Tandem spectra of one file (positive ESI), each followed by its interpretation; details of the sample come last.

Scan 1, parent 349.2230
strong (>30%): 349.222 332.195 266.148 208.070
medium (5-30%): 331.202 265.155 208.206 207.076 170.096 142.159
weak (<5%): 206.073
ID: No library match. No formula scored well. Precursor loses C2H8NO4P to 208.206. Small ions: 170.096 C12H12N+, 142.159 C9H20N+. RT 19.2 min.

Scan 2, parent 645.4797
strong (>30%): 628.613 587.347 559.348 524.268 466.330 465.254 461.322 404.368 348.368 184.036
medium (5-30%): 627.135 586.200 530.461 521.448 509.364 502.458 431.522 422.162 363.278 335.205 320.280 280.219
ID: Ion formula probably C36H66N2NaO6+. This scan alone may not settle the call. RT 19.6 min.

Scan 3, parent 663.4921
strong (>30%): 296.146 [C13H23NNaO5+] 220.130 [C11H19NNaO2+] 206.115 [C10H17NNaO2+] 194.115 [C9H17NNaO2+]
medium (5-30%): 663.489 [C36H68N2NaO7+ (precursor)] 495.264 439.204 366.225 [C18H33NNaO5+] 350.230 [C18H33NNaO4+] 320.254 [C18H35NNaO2+] 318.240 [C18H33NNaO2+] 266.136 [C12H21NNaO4+] 250.141 [C12H21NNaO3+] 236.125 [C11H19NNaO3+] 224.125 [C10H19NNaO3+] 222.110 [C10H17NNaO3+] 184.072 180.099 [C8H15NNaO2+] 165.112 [C7H17O4+] 128.953
weak (<5%): 150.088 [C7H13NNaO+] 94.026 [C3H5NNaO+]
ID: Ion formula probably C36H68N2NaO7+. Estimated probability 0.55. RT 19.6 min.

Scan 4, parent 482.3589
strong (>30%): 482.360 [C24H53NO6P+ (precursor)] 104.107 [C5H14NO+]
medium (5-30%): 184.073 [C5H15NO4P+]
ID: Likely the lipid LPC O-16:0 (C24H52NO6P, [M+H]+). Estimated probability 0.84. RT 19.8 min.

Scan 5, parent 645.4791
strong (>30%): 645.479 [C36H66N2NaO6+ (precursor)] 278.136 [C13H21NNaO4+] 220.130 [C11H19NNaO2+]
medium (5-30%): 557.391 [C31H54N2NaO5+ (C5H12O lost)] 377.241 [C19H34N2NaO4+] 350.230 [C18H33NNaO4+] 348.214 [C18H31NNaO4+] 334.235 [C18H33NNaO3+] 332.219 [C18H31NNaO3+] 320.183 [C16H27NNaO4+] 318.240 [C18H33NNaO2+] 266.136 [C12H21NNaO4+] 250.141 [C12H21NNaO3+] 249.133 [C11H21O6+] 248.125 [C12H19NNaO3+] 236.125 [C11H19NNaO3+] 206.115 [C10H17NNaO2+] 194.115 [C9H17NNaO2+] 165.112 [C7H17O4+]
weak (<5%): 391.256 [C20H36N2NaO4+] 320.256 [C18H35NNaO2+] 222.109 [C10H17NNaO3+]
ID: Likely formula C36H66N2O6 ([M+Na]+, ion C36H66N2NaO6+). Estimated probability 0.83. RT 20.7 min.

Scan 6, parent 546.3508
strong (>30%): 546.352 [C26H54NNaO7P+ (precursor)] 487.279 [C23H45NaO7P+ (C3H9N lost)] 341.304 [C21H41O3+] 146.982 [C2H5NaO4P+]
ID: Likely the lipid LPC 18:0 (C26H54NO7P, [M+Na]+). Estimated probability 0.74. RT 21.7 min.

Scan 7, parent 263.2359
strong (>30%): 263.237 [C18H31O+ (precursor)]
medium (5-30%): 245.226 [C18H29+ (H2O lost)] 163.148 [C12H19+] 161.132 [C12H17+] 149.132 [C11H17+] 147.117 [C11H15+] 137.132 [C10H17+] 135.117 [C10H15+] 133.101 [C10H13+] 123.117 [C9H15+] 121.101 [C9H13+] 109.101 [C8H13+] 95.086 [C7H11+]
weak (<5%): 189.163 [C14H21+ (C4H10O lost)] 175.148 [C13H19+ (C5H12O lost)] 165.164 [C12H21+ (C6H10O lost)] 151.148 [C11H19+] 119.085 [C9H11+] 107.086 [C8H11+] 99.081 [C6H11O+] 97.101 [C7H13+] 93.070 [C7H9+]
ID: The ion is C18H31O+. Likely class: Fatty Acyls. Estimated probability 1.00. RT 22.4 min.

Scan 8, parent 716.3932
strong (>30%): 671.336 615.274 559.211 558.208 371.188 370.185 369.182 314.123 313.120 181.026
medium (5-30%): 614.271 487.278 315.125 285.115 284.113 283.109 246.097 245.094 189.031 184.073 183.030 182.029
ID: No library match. No formula scored well. Precursor loses C2H7N to 671.336. RT 22.9 min.

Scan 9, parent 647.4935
strong (>30%): 223.117 [C9H19O6+] 220.130 [C11H19NNaO2+] 206.115 [C10H17NNaO2+] 194.115 [C9H17NNaO2+]
medium (5-30%): 647.496 [C36H68N2NaO6+ (precursor)] 351.225 [C17H32N2NaO4+] 350.230 [C18H33NNaO4+] 320.256 [C18H35NNaO2+] 318.240 [C18H33NNaO2+] 252.120 [C11H19NNaO4+] 236.125 [C11H19NNaO3+] 222.110 [C10H17NNaO3+] 192.099 [C9H15NNaO2+] 180.099 [C8H15NNaO2+] 151.097 [C6H15O4+] 150.089 [C7H13NNaO+] 94.026 [C3H5NNaO+]
weak (<5%): 334.235 [C18H33NNaO3+] 209.102 [C8H17O6+]
ID: Ion formula probably C36H68N2NaO6+. Estimated probability 0.50. RT 23.0 min.

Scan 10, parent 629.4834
strong (>30%): 629.485 [C36H66N2NaO5+ (precursor)] 262.141 [C13H21NNaO3+] 220.130 [C11H19NNaO2+]
medium (5-30%): 387.262 [C21H36N2NaO3+] 348.213 [C18H31NNaO4+] 334.234 [C18H33NNaO3+] 332.220 [C18H31NNaO3+] 318.240 [C18H33NNaO2+] 276.157 [C14H23NNaO3+] 234.146 [C12H21NNaO2+] 206.115 [C10H17NNaO2+]
weak (<5%): 194.115 [C9H17NNaO2+] 164.104 [C8H15NNaO+] 128.953
ID: Likely formula C36H66N2O5 ([M+Na]+, ion C36H66N2NaO5+). Estimated probability 0.75. RT 23.3 min.

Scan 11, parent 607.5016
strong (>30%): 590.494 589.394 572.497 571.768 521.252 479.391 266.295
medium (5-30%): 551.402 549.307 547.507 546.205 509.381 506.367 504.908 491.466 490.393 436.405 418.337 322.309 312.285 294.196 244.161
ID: Ion formula probably C36H67N2O5+. This ion alone may not settle the call. RT 23.3 min.

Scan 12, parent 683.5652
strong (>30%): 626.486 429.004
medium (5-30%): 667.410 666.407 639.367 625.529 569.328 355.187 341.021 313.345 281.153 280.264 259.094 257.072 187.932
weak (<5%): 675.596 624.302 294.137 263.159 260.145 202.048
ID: Reads as siloxane background ion. This scan alone may not settle the call. Estimated probability 0.93. RT 23.4 min.

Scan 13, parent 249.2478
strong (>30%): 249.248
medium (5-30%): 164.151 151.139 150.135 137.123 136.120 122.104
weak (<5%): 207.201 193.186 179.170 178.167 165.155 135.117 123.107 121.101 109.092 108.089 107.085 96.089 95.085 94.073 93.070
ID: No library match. No formula scored well. Precursor loses C3H6 to 207.201, C4H8 to 193.186. RT 23.9 min.

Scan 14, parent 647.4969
strong (>30%): 647.496 [C36H68N2NaO6+ (precursor)] 351.225 [C17H32N2NaO4+] 350.230 [C18H33NNaO4+] 318.240 [C18H33NNaO2+] 223.118 [C9H19O6+] 220.131 [C11H19NNaO2+] 180.099 [C8H15NNaO2+]
medium (5-30%): 519.377 [C28H52N2NaO5+] 352.246 [C18H35NNaO4+] 337.209 [C16H30N2NaO4+] 320.256 [C18H35NNaO2+] 266.134 252.120 [C11H19NNaO4+] 224.126 [C10H19NNaO3+] 222.110 [C10H17NNaO3+] 209.102 [C8H17O6+] 206.115 [C10H17NNaO2+] 192.099 [C9H15NNaO2+] 151.096 [C6H15O4+] 150.089 [C7H13NNaO+]
weak (<5%): 194.115 [C9H17NNaO2+]
ID: Ion formula probably C36H68N2NaO6+. Estimated probability 0.50. RT 24.1 min.

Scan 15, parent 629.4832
strong (>30%): 629.486 [C36H66N2NaO5+ (precursor)] 262.141 [C13H21NNaO3+] 248.125 [C12H19NNaO3+] 220.131 [C11H19NNaO2+] 206.115 [C10H17NNaO2+]
medium (5-30%): 348.214 [C18H31NNaO4+] 334.235 [C18H33NNaO3+] 332.219 [C18H31NNaO3+] 318.240 [C18H33NNaO2+] 276.157 [C14H23NNaO3+] 234.146 [C12H21NNaO2+] 164.104 [C8H15NNaO+]
weak (<5%): 461.333 [C25H46N2NaO4+] 316.224 [C18H31NNaO2+] 236.125 [C11H19NNaO3+] 192.099 [C9H15NNaO2+] 150.089 [C7H13NNaO+]
ID: Likely formula C36H66N2O5 ([M+Na]+, ion C36H66N2NaO5+). Estimated probability 0.78. RT 24.3 min.

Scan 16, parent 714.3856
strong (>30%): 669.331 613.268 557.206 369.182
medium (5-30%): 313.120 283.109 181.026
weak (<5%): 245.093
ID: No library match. Candidate ion formulas, none certain: C30H61NNaO16+ 0.22. Precursor loses C2H7N to 669.331. RT 24.4 min.

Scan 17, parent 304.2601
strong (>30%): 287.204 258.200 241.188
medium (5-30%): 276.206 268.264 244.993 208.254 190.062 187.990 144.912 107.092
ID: The ion is C18H35NNaO+. This ion alone may not settle the call. RT 25.3 min.

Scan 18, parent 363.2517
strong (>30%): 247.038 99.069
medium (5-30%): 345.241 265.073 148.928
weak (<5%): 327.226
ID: The ion is C22H35O4+. This scan alone may not settle the call. Some main peaks are unassigned, so the spectrum may be mixed. RT 25.4 min.

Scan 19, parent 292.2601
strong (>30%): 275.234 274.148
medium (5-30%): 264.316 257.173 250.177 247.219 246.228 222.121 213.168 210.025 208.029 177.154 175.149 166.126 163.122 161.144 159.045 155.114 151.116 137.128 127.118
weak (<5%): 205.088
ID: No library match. No formula scored well. Precursor loses NH3 to 275.234. RT 25.5 min.

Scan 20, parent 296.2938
strong (>30%): 296.294 [C19H38NO+ (precursor)] 279.268 [C19H35O+ (NH3 lost)] 261.257 [C19H33+ (H2O + NH3 lost)] 149.132 [C11H17+] 135.117 [C10H15+] 121.101 [C9H13+] 114.091 [C6H12NO+] 111.117 [C8H15+] 109.101 [C8H13+] 97.101 [C7H13+] 95.085 [C7H11+]
medium (5-30%): 163.148 153.127 [C10H17O+] 142.122 [C8H16NO+] 139.111 [C9H15O+] 128.107 [C7H14NO+] 125.096 [C8H13O+] 123.117 [C9H15+] 111.080 [C7H11O+] 107.085 [C8H11+] 100.076 [C5H10NO+] 97.065 [C6H9O+]
ID: Likely formula C19H37NO ([M+H]+, ion C19H38NO+). Likely class: Fatty Acyls. Estimated probability 0.88. RT 26.2 min.

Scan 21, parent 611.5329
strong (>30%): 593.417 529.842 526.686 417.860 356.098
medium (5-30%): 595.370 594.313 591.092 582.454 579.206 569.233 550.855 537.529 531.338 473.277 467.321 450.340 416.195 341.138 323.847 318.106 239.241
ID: Reads as siloxane background ion. This scan alone may not settle the call. Estimated probability 0.93. RT 26.3 min.

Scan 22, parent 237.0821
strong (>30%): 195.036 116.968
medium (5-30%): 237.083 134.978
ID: Probably not a sample metabolite as such: calcium adduct ion, CaC8H21O3S+. Estimated probability 0.93. RT 26.3 min.

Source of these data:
Species: Mus musculus
Mass spectrometer: LTQ Orbitrap Velos
Treatment: wild-type West Nile virus
Extract: MPLEx chloroform/methanol, lipid phase
Material: brain cortex
Strain: C57BL/6J
Method: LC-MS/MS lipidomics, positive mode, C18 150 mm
Time: 6 days
Dataset: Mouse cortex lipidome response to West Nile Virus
